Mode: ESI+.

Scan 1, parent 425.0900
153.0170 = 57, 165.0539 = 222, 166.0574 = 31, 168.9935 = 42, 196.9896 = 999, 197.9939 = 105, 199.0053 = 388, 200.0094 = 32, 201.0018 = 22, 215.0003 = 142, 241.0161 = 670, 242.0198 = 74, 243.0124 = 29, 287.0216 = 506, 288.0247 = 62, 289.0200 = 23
Ranked ion formulas (unconfirmed): C19H21O9S+ (score 0.46, explains 92%). tR 213 s.

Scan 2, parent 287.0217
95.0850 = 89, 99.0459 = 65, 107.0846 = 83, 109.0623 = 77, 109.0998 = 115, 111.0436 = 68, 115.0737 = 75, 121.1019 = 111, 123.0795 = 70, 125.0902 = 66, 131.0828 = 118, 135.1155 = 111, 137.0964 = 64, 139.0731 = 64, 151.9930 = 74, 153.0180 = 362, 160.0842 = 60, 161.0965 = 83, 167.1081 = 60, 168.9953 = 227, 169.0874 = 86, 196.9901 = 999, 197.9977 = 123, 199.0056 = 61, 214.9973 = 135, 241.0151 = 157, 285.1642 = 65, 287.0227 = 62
Mass differences fit CH2O2 to 241.0151. Ranked ion formulas (unconfirmed): C11H11O7S+ (score 0.50, explains 59%). If right, neutral C11H10O7S, [M+H]+. If C11H11O7S+: assigned ions: 241.0151 C10H9O5S+, 199.0056 C8H7O4S+, 196.9901 C8H5O4S+, 168.9953 C7H5O3S+, 153.0180 C7H5O4+, 111.0436 C6H7O2+, 107.0846 C8H11+. tR 213 s.

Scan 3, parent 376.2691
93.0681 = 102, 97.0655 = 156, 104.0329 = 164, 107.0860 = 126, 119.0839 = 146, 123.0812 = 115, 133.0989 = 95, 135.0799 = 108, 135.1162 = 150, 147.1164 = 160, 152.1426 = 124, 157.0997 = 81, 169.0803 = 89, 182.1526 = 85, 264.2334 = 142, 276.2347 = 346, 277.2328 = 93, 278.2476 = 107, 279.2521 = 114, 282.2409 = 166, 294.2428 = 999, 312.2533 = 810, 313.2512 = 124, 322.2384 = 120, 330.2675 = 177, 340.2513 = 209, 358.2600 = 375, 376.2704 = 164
Ion formula probably C19H38NO6+. tR 214 s.

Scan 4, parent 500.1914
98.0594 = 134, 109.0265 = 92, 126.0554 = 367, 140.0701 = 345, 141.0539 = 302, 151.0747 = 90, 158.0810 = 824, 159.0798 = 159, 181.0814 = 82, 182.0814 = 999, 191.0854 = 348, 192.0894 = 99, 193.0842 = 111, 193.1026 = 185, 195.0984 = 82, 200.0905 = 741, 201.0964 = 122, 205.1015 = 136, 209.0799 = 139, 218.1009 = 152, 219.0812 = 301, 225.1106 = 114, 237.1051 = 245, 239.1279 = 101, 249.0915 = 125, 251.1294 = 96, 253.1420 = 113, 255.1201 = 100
Ion formula C26H30NO9+; adduct and structure open. Class: Organooxygen compounds. Confidence 1.00. tR 214 s.
Peaks:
- 255.1201: C13H19O5+
- 253.1420: C14H21O4+
- 225.1106: C12H17O4+
- 218.1009: C9H16NO5+
- 209.0799: C11H13O4+
- 200.0905: C9H14NO4+
- 193.0842: C11H13O3+
- 191.0854: C15H11+
- 159.0798: C11H11O+
- 158.0810: C7H12NO3+
- 151.0747: C9H11O2+
- 141.0539: C7H9O3+
- 140.0701: C7H10NO2+
- 98.0594: C5H8NO+

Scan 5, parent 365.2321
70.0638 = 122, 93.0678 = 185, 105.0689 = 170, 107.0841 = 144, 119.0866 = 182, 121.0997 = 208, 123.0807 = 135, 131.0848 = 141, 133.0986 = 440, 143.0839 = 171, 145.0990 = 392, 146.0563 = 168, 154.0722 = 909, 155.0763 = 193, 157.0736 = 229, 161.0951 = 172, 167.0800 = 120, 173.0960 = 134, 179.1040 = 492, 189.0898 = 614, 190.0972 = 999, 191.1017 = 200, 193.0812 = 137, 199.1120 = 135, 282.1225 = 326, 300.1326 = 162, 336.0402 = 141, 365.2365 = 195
Fragments with one fitting formula: 143.0839 C11H11+, 131.0848 C10H11+, 105.0689 C8H9+. tR 216 s.

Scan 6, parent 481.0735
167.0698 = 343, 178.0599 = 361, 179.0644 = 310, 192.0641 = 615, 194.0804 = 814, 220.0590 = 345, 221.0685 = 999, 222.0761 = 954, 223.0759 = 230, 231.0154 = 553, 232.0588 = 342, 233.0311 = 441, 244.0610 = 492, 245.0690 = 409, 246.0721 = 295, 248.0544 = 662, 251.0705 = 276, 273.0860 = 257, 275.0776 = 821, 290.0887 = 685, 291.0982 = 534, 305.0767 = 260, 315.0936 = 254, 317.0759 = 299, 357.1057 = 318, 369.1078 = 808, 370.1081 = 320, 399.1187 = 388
Ion formula probably C20H21N2O8S2+. Confidence 0.56. tR 217 s.
Ranked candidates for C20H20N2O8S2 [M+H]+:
- Dithioaspergillazine A, COc1ccc2cc(NC(=O)C34CC5(O)C(C=CC(O)C5ON3)SS4)c(=O)oc2c1OC: 0.32
- Gliovirin, COc1ccc(C2SSC34CC56OC5C=CC(O)C6ON3C(=O)C2NC4=O)c(O)c1OC: 0.10
- COc1ccc2cc(NC(=O)C3NOC4C(O)C=CC5SSC3C54O)c(=O)oc2c1OC: 0.07
- none of these: 0.51
Peaks:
- 273.0860: C14H13N2O4+
- 245.0690: C16H9N2O+
- 233.0311: C5H13O8S+
- 232.0588: C12H10NO4+
- 231.0154: C5H11O8S+
- 220.0590: C11H10NO4+
- 194.0804: C10H12NO3+
- 192.0641: C10H10NO3+
- 179.0644: C5H11N2O5+
- 167.0698: C9H11O3+

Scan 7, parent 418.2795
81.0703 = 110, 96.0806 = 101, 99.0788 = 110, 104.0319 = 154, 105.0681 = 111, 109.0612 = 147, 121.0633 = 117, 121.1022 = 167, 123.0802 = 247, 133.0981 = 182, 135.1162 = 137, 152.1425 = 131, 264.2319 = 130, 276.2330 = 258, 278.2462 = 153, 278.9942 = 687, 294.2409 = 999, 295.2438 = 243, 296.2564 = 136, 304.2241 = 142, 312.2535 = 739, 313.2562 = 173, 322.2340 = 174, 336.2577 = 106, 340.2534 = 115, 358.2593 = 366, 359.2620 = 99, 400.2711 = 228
Ion formula probably C21H40NO7+. tR 222 s.

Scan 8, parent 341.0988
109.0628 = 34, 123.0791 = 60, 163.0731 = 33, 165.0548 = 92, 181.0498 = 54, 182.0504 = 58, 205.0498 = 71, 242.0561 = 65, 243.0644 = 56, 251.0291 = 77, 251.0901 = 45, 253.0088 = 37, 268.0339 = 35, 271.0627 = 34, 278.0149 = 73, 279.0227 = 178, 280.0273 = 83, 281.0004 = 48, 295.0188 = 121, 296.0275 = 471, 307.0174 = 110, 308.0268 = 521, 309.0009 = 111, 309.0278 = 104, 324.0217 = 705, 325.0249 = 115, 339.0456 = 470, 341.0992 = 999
Ion formula C17H18NaO6+; adduct and structure open. This ion alone may not settle the call. Much of the strong signal is not assigned to this ion. tR 228 s.

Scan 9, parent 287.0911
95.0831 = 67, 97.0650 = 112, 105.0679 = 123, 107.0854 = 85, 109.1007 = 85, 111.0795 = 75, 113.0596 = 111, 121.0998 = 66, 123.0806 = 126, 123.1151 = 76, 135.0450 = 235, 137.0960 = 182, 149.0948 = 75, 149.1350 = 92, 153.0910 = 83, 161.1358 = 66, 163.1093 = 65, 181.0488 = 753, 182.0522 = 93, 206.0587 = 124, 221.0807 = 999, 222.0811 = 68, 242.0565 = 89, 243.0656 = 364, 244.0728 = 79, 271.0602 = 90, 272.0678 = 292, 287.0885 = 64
Likely formula C16H14O5 ([M+H]+, ion C16H15O5+). A better scan would help confirm this. Confidence 0.91. tR 232 s.
Peaks:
- 287.0885: C16H15O5+ (precursor)
- 272.0678: C15H12O5+•
- 221.0807: C12H13O4+ (loss of C4H2O)
- 181.0488: C9H9O4+
- 113.0596: C6H9O2+
- 107.0854: C8H11+
- 97.0650: C6H9O+

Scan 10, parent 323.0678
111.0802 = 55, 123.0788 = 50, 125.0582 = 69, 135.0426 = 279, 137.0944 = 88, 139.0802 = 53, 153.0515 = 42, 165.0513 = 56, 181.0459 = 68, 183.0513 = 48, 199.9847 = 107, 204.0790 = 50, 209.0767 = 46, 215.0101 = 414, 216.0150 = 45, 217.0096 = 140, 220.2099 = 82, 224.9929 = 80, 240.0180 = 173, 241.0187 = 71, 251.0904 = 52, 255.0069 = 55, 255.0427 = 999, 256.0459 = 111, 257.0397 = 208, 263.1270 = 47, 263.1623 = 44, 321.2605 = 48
Ion formula probably C16H16ClO5+. tR 234 s.

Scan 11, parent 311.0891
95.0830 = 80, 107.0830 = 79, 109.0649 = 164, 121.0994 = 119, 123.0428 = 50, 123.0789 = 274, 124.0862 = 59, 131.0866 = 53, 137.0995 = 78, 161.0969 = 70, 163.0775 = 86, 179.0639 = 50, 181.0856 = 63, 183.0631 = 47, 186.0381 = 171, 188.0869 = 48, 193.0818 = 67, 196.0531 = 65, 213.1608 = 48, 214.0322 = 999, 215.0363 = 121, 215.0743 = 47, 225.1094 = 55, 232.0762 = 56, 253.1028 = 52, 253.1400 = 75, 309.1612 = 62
Fragments with one fitting formula: 124.0862 C6H10N3+, 109.0649 C7H9O+. tR 236 s.

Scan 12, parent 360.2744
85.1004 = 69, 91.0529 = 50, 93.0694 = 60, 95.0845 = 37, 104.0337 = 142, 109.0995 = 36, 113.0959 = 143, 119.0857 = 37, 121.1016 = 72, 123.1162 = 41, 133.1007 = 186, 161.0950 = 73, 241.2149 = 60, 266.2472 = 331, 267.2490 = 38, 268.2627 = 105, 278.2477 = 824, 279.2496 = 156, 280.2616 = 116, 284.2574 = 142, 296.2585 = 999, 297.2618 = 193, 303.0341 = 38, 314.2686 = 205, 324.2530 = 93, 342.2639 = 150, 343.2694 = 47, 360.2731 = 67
Likely formula C19H37NO5 ([M+H]+, ion C19H38NO5+). Confidence 0.97. tR 238 s.
Ranked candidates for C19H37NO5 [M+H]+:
- 2-amino-3-hydroxy-2-(hydroxymethyl)-12-oxooctadecanoic acid, CCCCCCC(=O)CCCCCCCCC(O)C(N)(CO)C(=O)O: 0.43
- CCCCCCCCCCCC=CCC(O)C(O)C(N)(CO)C(=O)O (in silico): 0.03
- none of these: 0.54
Peaks:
- 360.2731: C19H38NO5+ (precursor)
- 324.2530: C19H34NO3+ (loss of 2 H2O)
- 314.2686: C18H36NO3+ (loss of CH2O2)
- 284.2574: C17H34NO2+ (loss of C2H4O3)
- 280.2616: C18H34NO+ (loss of CH4O4)
- 278.2477: C18H32NO+ (loss of CH6O4)
- 268.2627: C17H34NO+ (loss of C2H4O4)
- 266.2472: C17H32NO+ (loss of C2H6O4)
- 241.2149: C15H29O2+
- 161.0950: C11H13O+
- 133.1007: C10H13+
- 123.1162: C9H15+
- 113.0959: C7H13O+
- 104.0337: C3H6NO3+
- 93.0694: C7H9+
- 91.0529: C7H7+
- 85.1004: C6H13+

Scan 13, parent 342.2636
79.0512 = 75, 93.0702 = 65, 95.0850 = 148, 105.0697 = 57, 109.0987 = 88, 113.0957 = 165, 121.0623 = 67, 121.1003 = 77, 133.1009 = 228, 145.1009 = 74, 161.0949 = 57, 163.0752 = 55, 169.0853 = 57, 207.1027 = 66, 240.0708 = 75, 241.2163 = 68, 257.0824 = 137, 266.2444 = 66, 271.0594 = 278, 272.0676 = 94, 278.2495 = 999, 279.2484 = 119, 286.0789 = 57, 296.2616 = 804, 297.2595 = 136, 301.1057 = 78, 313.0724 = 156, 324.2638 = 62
Ion formula probably C19H36NO4+. tR 241 s.

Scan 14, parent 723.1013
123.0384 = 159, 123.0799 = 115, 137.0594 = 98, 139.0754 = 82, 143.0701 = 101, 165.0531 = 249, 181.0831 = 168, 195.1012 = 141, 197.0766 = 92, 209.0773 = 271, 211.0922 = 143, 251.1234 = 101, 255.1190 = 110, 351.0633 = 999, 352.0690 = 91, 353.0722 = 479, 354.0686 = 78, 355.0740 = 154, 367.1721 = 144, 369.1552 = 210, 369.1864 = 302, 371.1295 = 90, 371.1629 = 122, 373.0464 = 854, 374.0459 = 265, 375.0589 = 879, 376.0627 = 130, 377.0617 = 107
Fragments with one fitting formula: 143.0701 C7H11O3+, 139.0754 C8H11O2+, 137.0594 C8H9O2+. tR 244 s.

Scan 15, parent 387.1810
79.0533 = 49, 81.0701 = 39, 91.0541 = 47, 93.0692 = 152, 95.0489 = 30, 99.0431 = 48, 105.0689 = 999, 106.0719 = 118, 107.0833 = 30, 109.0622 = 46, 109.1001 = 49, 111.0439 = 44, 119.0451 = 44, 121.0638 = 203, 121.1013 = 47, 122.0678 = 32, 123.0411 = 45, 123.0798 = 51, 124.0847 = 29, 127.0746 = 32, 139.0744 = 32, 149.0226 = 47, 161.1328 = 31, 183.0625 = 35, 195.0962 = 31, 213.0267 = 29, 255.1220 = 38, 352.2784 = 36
Likely formula C22H26O6 ([M+H]+, ion C22H27O6+). Confidence 0.85. tR 255 s.
Ranked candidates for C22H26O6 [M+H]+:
- Cc1ccc(C2OC3COC(c4ccc(C)cc4)OC3C(C(O)CO)O2)cc1: 0.51
- Cc1ccc(C2OCC(C3OC(c4ccc(C)cc4)OC3C(O)CO)O2)cc1: 0.05
- Cc1ccc(C2OCC(C(O)C(O)C3COC(c4ccc(C)cc4)O3)O2)cc1: 0.04
- none of these: 0.40
Peaks:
- 149.0226: C8H5O3+
- 121.1013: C9H13+
- 121.0638: C8H9O+
- 111.0439: C6H7O2+
- 109.1001: C8H13+
- 105.0689: C8H9+
- 99.0431: C5H7O2+
- 93.0692: C7H9+
- 91.0541: C7H7+
- 79.0533: C6H7+

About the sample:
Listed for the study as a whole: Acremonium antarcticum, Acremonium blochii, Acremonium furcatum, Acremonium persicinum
MS platform: impact HD
Preparation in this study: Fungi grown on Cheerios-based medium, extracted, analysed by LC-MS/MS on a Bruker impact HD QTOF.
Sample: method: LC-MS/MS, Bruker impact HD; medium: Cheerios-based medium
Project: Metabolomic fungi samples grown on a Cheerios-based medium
Keywords: Metabolomic, fungi, Microbes, Cheerios
MassIVE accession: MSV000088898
